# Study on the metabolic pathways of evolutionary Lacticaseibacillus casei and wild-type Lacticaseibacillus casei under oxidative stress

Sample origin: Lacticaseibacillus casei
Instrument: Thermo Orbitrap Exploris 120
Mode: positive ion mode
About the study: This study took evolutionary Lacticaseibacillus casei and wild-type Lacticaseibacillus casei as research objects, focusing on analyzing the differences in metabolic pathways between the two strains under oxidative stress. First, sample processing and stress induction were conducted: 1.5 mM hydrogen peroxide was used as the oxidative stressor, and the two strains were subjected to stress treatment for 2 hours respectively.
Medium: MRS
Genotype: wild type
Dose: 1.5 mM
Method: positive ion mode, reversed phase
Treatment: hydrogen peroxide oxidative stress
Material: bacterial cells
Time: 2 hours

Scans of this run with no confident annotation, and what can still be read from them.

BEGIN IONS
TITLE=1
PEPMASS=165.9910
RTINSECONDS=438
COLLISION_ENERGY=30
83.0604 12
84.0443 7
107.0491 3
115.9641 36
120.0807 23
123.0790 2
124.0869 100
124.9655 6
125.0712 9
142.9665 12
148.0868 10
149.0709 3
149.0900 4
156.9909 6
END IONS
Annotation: Reads as inorganic or metal-containing ion. A better scan would help confirm this. Estimated probability 0.78.

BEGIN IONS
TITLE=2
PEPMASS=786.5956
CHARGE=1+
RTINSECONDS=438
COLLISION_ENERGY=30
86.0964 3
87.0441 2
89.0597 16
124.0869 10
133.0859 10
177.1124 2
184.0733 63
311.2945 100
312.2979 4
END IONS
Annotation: Small ions: 133.0859 C6H13O3+, 124.0869 C6H10N3+, 89.0597 C4H9O2+. Often a marker: 89.0597 (polyethylene glycol unit); isomers are possible.

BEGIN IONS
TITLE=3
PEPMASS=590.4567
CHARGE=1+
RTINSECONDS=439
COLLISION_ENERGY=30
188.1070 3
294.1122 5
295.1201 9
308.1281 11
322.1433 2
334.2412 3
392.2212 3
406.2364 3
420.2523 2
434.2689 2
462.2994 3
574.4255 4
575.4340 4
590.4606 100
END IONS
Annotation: Candidate ion formulas, none certain: C39H60NO3+ (91% of fragment height). If C39H60NO3+: main product ions: 574.4255 C38H56NO3+, 462.2994 C30H40NO3+, 434.2689 C28H36NO3+, 420.2523 C27H34NO3+, 406.2364 C26H32NO3+, 392.2212 C25H30NO3+, 322.1433 C20H20NO3+, 308.1281 C19H18NO3+, 294.1122 C18H16NO3+, 188.1070 C12H14NO+.

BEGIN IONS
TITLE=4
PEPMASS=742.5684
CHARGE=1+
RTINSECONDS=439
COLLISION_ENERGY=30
81.0698 2
87.0439 2
89.0597 23 C4H9O2+
90.0629 2
95.0856 2
133.0860 14 C6H13O3+
134.0892 3
177.1122 2
184.0732 5
306.2801 2
308.2928 1
311.2945 100 C20H39O2+
312.2978 79
313.3009 1
END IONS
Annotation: [M+NH4]+ of C38H76O12; a weak lead is CCCCCCCCCCCCCCCCCC(=O)OCCOCCOCCOCCOCCOCCOCCOCCOCCOCCO or something close to it. Likely class: Fatty Acyls. Estimated probability 0.68.
Structure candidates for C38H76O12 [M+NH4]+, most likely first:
  CCCCCCCCCCCCCCCCCC(=O)OCCOCCOCCOCCOCCOCCOCCOCCOCCOCCO, p=68%
  none of these, p=32%

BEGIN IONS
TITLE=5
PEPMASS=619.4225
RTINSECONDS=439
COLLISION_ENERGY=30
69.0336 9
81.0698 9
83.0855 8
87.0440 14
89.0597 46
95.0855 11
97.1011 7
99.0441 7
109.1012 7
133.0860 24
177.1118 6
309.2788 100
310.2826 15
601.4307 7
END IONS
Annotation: Small ions: 133.0860 C6H13O3+, 109.1012 C8H13+, 99.0441 C5H7O2+, 97.1011 C7H13+, 95.0855 C7H11+, 89.0597 C4H9O2+, 87.0440 C4H7O2+, 83.0855 C6H11+, 81.0698 C6H9+, 69.0336 C4H5O+. Often a marker: 133.0860 (polyethylene glycol unit), 89.0597 (polyethylene glycol unit); isomers are possible. The spectrum may be mixed.

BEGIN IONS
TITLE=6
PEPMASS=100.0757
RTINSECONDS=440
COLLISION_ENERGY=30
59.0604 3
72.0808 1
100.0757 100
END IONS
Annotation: Tentative composition C5H10NO+. A better scan would help confirm this. The spectrum may be mixed.

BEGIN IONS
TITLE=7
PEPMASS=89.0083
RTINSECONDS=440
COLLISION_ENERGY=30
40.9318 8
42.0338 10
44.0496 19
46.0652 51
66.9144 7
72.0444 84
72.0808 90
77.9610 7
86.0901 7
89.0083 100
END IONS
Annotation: No annotation.

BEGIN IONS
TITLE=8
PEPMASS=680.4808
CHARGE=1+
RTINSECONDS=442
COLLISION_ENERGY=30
89.0599 4
95.0854 3
138.0554 2
280.2629 2
311.2971 4
439.2031 10 C26H32O4P+
495.1727 3
495.2655 97 C30H40O4P+ (C12H27N lost)
496.2667 5
518.1053 3
551.3287 100 C34H48O4P+ (C8H19N lost)
552.3310 7
607.3923 43 C38H56O4P+ (C4H11N lost)
663.4545 5 C42H64O4P+ (NH3 lost)
END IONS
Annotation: Tentatively Tris(2,4-di-tert-butylphenyl)phosphate, CC(C)(C)c1ccc(OP(=O)(Oc2ccc(C(C)(C)C)cc2C(C)(C)C)Oc2ccc(C(C)(C)C)cc2C(C)(C)C)c(C(C)(C)C)c1 (C42H63O4P, [M+NH4]+). Likely class: Organic phosphoric acids and derivatives. Estimated probability 0.63.
Structure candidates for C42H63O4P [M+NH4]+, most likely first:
  Tris(2,4-di-tert-butylphenyl)phosphate, CC(C)(C)c1ccc(OP(=O)(Oc2ccc(C(C)(C)C)cc2C(C)(C)C)Oc2ccc(C(C)(C)C)cc2C(C)(C)C)c(C(C)(C)C)c1, p=63%
  none of these, p=37%

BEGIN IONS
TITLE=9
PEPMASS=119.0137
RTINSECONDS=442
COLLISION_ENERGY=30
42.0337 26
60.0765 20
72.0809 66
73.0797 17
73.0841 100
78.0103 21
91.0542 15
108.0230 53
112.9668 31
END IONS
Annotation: Small ions: 42.0337 C2H4N+.

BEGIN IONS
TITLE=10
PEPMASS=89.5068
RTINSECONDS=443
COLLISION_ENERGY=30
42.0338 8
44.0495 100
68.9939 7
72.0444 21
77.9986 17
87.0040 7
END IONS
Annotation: No confident match or formula. The spectrum may be mixed.

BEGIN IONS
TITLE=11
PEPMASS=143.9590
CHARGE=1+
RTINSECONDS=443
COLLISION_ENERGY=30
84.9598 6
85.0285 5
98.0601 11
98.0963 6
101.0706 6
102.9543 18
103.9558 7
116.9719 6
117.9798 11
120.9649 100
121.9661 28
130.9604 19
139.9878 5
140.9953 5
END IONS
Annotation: Not annotated.

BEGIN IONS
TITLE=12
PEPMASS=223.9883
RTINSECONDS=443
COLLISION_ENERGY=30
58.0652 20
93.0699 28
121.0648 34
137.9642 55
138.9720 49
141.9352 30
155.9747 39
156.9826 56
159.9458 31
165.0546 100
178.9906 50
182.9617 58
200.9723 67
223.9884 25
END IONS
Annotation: Reads as iron adduct ion (FeC7H8N2O3+). Estimated probability 0.87.

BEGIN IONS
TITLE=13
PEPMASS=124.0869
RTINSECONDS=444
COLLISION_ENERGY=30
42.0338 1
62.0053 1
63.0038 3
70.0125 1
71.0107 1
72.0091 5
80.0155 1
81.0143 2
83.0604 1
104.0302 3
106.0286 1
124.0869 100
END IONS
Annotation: The ion is C6H10N3+. A better scan would help confirm this.

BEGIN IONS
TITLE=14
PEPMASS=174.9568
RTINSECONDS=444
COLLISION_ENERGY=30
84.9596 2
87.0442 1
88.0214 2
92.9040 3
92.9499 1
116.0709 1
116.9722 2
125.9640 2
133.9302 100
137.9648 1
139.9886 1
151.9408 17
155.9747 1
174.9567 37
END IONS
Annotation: Reads as inorganic or metal-containing ion. Estimated probability 0.80.

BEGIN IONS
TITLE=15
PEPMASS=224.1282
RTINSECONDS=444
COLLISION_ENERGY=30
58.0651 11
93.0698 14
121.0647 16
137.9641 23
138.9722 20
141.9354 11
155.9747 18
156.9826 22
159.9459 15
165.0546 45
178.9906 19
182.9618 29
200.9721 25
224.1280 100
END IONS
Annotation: Tentative composition C12H18NO3+. The spectrum may be mixed.
